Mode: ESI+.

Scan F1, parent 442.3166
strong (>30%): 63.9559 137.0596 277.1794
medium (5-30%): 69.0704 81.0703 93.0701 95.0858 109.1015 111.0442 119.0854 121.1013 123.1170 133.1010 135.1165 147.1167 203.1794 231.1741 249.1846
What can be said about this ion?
By mass alone: 147.1167 C11H15+, 135.1165 C10H15+, 133.1010 C10H13+, 123.1170 C9H15+, 119.0854 C9H11+, 111.0442 C6H7O2+, 109.1015 C8H13+, 95.0858 C7H11+, 93.0701 C7H9+, 81.0703 C6H9+, 69.0704 C5H9+. No formula scored well. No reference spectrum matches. RT 364 s.

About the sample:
Organism: Euphorbiaceae
MS platform: Q-Exactive Plus
Preparation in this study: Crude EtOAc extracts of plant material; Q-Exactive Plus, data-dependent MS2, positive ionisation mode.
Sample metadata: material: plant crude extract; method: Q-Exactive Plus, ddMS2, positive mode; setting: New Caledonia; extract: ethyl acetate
Title: New Caledonian Euphorbiaceae part1
